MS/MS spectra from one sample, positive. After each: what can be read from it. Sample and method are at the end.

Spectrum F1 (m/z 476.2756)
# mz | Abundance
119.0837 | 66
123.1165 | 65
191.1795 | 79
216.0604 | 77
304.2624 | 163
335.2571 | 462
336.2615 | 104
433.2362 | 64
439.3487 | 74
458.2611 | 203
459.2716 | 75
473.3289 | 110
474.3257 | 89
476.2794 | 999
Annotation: Neutral losses: C2H8NO4P to 335.2571. Small ions: 123.1165 C9H15+. Ranked ion formulas (unconfirmed): C25H38N3O6+ (score 0.13, explains 53%). RT = 387 s

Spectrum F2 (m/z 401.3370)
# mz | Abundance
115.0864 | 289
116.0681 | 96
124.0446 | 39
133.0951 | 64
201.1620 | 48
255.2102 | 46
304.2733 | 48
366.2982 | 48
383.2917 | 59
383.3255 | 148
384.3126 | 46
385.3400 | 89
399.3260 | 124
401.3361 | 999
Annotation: C22H45N2O4+; most likely C22H44N2O4 as [M+H]+. No structure assigned. RT = 387 s

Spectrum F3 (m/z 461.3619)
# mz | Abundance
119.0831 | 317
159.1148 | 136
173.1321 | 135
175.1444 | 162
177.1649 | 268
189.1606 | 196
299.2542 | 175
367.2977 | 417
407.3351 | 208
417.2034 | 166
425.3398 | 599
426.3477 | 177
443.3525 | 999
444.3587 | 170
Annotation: Ion formula probably C29H49O4+. This ion alone may not settle the call. Estimated probability 0.84. RT = 384 s.
Assigned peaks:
  173.1321 C13H17+
  367.2977 C26H39O+ loss of C3H10O3
  425.3398 C29H45O2+ loss of 2 H2O
  426.3477 C29H46O2+•
  443.3525 C29H47O3+ loss of H2O

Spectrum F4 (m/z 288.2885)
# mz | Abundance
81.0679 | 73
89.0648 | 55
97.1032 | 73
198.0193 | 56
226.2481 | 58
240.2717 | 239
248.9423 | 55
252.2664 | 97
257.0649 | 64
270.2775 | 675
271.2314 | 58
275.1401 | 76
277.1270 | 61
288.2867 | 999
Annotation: Neutral losses: H2O to 270.2775, 2 H2O to 252.2664. RT = 385 s

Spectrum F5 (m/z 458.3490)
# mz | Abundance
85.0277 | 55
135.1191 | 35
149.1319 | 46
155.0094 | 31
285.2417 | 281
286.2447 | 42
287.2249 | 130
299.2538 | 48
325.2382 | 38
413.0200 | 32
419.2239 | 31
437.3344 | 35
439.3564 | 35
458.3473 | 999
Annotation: Small ions: 149.1319 C11H17+, 85.0277 C4H5O2+. RT = 393 s

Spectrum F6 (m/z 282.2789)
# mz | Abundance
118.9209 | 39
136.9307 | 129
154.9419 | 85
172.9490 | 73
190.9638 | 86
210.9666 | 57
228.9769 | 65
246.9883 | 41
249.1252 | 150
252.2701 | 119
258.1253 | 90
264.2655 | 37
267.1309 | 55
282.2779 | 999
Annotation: Ion formula probably C18H36NO+. A better scan would help confirm this. RT = 396 s

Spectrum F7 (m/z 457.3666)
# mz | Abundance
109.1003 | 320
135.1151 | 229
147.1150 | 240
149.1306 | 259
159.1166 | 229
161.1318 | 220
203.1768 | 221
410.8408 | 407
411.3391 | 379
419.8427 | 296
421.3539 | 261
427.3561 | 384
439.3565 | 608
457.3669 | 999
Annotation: The ion is C30H49O3+. RT = 380 s

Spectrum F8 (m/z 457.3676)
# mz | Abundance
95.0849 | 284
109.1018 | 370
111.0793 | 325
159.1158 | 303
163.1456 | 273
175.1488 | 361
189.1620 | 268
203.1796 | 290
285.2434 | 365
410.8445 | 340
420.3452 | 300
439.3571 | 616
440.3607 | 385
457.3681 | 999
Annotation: The ion is C30H49O3+. RT = 381 s

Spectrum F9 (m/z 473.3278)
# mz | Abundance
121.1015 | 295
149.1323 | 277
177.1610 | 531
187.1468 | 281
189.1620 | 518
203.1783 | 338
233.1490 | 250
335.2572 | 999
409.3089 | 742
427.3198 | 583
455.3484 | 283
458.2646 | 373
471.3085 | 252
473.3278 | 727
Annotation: Small ions: 149.1323 C11H17+, 121.1015 C9H13+. RT = 386 s

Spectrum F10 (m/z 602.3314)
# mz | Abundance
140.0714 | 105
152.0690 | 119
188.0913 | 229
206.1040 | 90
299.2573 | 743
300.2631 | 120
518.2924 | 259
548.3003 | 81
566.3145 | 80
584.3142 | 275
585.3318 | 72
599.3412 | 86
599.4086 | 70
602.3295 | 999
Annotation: Neutral losses: 3 H2O to 548.3003. RT = 388 s

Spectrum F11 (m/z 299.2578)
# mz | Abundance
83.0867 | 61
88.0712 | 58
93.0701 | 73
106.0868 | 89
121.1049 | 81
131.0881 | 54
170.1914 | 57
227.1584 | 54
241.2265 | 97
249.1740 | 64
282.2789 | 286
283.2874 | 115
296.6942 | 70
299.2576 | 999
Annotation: Ion formula probably C18H35O3+. RT = 388 s

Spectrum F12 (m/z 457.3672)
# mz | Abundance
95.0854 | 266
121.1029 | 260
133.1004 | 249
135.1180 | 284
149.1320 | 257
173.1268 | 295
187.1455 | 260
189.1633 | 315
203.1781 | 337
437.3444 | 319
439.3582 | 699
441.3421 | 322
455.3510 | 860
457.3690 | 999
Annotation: Small ions: 149.1320 C11H17+, 133.1004 C10H13+, 95.0854 C7H11+. RT = 401 s

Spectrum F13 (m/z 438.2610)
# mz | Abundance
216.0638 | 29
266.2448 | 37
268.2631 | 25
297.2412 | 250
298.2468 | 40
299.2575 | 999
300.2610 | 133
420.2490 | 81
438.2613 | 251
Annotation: The ion is C20H41NO7P+. Class: Glycerophospholipids. A better scan would help confirm this. Estimated probability 0.98. RT = 384 s.
Assigned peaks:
  297.2412 C18H33O3+
  299.2575 C18H35O3+
  420.2490 C20H39NO6P+ loss of H2O
  438.2613 C20H41NO7P+ precursor

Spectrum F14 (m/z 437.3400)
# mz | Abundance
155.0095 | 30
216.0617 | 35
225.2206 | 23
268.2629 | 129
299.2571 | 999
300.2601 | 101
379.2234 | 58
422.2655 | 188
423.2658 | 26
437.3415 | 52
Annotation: Ion formula probably C30H45O2+. A better scan would help confirm this. Much of the strong signal is not assigned to this ion. RT = 405 s

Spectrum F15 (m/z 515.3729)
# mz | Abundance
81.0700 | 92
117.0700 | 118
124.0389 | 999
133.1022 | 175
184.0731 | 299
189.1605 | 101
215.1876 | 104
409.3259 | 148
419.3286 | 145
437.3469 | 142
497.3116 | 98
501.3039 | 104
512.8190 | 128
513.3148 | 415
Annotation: Ion formula probably C32H51O5+. Much of the strong signal is not assigned to this ion. RT = 385 s

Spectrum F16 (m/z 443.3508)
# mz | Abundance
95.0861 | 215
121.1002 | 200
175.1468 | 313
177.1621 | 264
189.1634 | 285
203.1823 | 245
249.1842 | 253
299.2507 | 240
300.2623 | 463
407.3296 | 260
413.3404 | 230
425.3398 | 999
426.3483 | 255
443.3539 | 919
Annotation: Neutral losses: H2O to 425.3398, CH2O to 413.3404, 2 H2O to 407.3296. Small ions: 121.1002 C9H13+. RT = 383 s

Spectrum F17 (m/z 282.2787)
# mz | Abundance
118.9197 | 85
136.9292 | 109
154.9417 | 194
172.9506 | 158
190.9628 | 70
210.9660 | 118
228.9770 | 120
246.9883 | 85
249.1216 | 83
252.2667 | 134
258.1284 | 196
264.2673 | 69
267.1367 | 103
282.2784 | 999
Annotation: Ion formula probably C18H36NO+. A better scan would help confirm this. RT = 395 s

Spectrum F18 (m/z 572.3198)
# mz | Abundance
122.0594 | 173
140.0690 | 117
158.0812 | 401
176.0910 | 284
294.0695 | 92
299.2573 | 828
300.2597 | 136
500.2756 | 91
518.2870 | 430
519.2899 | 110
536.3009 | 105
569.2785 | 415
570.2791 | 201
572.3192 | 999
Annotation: Neutral losses: 3 H2O to 518.2870. Small ions: 158.0812 C7H12NO3+. RT = 391 s

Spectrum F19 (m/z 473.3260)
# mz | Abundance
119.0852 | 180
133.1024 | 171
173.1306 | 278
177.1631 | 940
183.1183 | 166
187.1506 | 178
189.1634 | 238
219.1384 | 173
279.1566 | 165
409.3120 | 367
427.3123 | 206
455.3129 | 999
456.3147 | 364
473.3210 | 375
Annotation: The ion is C29H45O5+. A better scan would help confirm this. RT = 383 s

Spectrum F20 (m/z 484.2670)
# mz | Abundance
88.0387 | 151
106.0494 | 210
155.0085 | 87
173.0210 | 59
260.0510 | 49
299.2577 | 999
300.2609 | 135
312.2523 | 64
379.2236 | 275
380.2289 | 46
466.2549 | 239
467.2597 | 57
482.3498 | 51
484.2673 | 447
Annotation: Tentatively the lipid LPS 15:0 (C21H42NO9P, [M+H]+). Estimated probability 0.54. RT = 392 s.
Assigned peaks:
  88.0387 C3H6NO2+
  106.0494 C3H8NO3+
  173.0210 C3H10O6P+
  260.0510 C6H15NO8P+
  299.2577 C18H35O3+
  312.2523 C18H34NO3+
  379.2236 C18H36O6P+
  466.2549 C21H41NO8P+ loss of H2O
  484.2673 C21H43NO9P+ precursor

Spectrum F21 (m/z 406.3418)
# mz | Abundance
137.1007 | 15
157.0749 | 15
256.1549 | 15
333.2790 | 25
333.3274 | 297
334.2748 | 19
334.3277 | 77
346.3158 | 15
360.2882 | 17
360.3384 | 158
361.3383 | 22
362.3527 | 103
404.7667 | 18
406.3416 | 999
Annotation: Ion formula probably C24H44N3O2+. A better scan would help confirm this. RT = 400 s

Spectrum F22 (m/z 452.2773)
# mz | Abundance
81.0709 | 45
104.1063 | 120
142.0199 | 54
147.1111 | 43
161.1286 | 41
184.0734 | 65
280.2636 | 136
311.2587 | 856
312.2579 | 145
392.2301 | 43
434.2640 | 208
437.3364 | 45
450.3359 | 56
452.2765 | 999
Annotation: Ion formula probably C21H43NO7P+. RT = 394 s

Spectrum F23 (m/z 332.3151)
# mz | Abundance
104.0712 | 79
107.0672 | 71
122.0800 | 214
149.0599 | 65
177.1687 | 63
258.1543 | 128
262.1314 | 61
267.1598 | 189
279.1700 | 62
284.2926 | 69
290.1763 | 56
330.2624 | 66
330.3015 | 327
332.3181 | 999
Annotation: Small ions: 122.0800 C4H12NO3+. RT = 403 s

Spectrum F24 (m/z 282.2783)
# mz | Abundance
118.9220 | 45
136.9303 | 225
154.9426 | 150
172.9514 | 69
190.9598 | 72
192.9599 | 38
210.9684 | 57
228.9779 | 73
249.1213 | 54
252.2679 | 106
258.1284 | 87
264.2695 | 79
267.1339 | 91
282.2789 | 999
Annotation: Ion formula probably C18H36NO+. A better scan would help confirm this. RT = 397 s

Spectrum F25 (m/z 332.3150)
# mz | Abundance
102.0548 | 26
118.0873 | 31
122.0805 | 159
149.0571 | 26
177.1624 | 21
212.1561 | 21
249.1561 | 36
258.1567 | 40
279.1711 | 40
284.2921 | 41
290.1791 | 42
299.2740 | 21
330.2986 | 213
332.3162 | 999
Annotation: Ion formula probably C19H42NO3+. RT = 401 s

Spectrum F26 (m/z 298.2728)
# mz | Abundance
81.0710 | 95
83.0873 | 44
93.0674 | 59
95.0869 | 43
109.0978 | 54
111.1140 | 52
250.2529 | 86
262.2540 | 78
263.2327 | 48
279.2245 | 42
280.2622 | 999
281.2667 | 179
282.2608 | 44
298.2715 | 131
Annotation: The ion is C18H36NO2+. A better scan would help confirm this. Estimated probability 0.97. RT = 379 s.
Assigned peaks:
  250.2529 C17H32N+ loss of CH4O2
  280.2622 C18H34NO+ loss of H2O
  298.2715 C18H36NO2+ precursor

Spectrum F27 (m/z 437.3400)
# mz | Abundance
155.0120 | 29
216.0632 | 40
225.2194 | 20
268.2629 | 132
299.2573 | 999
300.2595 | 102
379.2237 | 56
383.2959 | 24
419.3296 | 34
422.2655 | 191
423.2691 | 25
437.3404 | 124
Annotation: Ion formula probably C30H45O2+. A better scan would help confirm this. Much of the strong signal is not assigned to this ion. RT = 406 s

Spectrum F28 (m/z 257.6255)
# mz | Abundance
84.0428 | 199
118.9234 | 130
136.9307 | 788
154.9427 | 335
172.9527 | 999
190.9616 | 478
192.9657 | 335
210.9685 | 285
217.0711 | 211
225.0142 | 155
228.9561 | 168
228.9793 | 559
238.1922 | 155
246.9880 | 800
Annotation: Likely inorganic or metal-containing ion. Estimated probability 0.65. RT = 404 s

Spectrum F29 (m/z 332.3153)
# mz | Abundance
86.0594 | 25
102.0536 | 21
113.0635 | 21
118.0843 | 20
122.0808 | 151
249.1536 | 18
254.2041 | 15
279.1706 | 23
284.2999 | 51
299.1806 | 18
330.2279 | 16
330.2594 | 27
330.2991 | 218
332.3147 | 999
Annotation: Ion formula probably C19H42NO3+. RT = 400 s

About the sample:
Organism or sample type: Mus musculus
Acquired on: maXis
Sample metadata: treatment: saline, Streptococcus; material: feces
Study: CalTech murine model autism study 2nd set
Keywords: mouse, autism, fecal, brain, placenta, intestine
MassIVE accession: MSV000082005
